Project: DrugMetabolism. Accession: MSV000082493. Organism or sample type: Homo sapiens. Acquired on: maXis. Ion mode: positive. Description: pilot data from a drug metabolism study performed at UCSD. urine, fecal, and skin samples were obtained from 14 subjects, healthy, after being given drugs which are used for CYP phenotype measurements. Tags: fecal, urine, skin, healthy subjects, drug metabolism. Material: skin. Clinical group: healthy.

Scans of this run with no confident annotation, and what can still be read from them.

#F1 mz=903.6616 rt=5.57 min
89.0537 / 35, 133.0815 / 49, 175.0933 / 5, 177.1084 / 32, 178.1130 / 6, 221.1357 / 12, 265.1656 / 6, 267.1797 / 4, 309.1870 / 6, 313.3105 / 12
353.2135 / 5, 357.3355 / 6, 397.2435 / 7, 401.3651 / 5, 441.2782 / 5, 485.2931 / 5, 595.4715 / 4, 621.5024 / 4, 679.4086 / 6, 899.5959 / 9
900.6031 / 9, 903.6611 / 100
C46H95O16+; most likely C46H94O16 as [M+H]+. No structure assigned.

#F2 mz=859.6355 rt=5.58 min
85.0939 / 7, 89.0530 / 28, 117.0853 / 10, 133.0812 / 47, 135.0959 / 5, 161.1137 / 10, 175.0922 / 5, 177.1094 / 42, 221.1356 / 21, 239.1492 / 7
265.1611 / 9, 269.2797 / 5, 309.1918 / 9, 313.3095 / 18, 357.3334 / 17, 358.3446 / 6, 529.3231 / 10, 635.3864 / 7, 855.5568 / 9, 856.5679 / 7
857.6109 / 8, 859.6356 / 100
Ion formula probably C44H91O15+. Another ion of the same compound would help confirm this. Estimated probability 0.87.
Peaks: 177.1094 = C8H17O4+; 221.1356 = C10H21O5+; 239.1492 = C10H23O6+; 265.1611 = C12H25O6+; 309.1918 = C14H29O7+; 313.3095 = C20H41O2+; 357.3334 = C22H45O3+; 529.3231 = C24H49O12+; 635.3864 = C28H59O15+; 859.6356 = C44H91O15+ precursor

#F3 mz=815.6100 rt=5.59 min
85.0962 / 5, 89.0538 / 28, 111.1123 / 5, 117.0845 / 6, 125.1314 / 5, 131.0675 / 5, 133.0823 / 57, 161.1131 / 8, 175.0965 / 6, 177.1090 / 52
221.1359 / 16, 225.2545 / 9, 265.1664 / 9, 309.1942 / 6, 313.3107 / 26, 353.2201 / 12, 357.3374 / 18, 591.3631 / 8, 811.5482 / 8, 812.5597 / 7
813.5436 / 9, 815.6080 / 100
Ion formula probably C42H87O14+. A better scan would help confirm this.

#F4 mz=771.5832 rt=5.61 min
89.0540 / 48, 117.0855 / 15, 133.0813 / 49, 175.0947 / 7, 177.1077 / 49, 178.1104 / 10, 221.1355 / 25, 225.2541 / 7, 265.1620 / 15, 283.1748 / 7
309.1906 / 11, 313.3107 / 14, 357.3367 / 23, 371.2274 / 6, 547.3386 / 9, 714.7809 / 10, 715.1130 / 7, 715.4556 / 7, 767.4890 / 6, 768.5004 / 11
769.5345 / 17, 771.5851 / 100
Ion formula probably C40H83O13+. Another ion of the same compound would help confirm this.

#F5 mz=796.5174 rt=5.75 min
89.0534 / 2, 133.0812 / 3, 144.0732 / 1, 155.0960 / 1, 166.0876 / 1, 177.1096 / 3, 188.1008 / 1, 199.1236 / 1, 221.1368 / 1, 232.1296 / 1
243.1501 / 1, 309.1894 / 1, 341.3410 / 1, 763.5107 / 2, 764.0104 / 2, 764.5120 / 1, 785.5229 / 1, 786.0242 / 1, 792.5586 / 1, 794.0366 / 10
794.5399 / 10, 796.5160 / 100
Ion formula probably C45H76NNaO7P+. Another ion of the same compound would help confirm this.

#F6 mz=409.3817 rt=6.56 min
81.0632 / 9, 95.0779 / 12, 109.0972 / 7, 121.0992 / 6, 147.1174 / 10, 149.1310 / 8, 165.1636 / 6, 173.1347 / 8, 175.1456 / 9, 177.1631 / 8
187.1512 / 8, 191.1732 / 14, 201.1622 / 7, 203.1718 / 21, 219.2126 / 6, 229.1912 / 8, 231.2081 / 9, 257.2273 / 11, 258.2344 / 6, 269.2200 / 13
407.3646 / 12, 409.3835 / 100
Ion formula probably C30H49+. A better scan would help confirm this.

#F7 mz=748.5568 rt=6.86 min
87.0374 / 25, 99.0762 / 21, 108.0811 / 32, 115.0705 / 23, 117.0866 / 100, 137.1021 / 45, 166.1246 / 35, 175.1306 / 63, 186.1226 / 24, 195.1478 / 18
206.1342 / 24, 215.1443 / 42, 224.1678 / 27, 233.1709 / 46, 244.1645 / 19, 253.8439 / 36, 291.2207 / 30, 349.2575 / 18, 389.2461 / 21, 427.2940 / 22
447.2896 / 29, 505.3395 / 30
Ion formula probably C40H78NO11+. This spectrum alone may not be enough to confirm it. Some main peaks are unassigned, so the spectrum may be mixed.

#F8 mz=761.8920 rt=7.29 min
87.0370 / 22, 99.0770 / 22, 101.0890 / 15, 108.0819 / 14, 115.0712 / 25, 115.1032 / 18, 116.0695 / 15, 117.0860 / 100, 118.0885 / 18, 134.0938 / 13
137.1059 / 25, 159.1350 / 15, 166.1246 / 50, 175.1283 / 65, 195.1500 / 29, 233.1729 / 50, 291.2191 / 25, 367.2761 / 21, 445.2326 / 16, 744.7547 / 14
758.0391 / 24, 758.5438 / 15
Small ions: 116.0695 C5H10NO2+, 108.0819 C7H10N+.
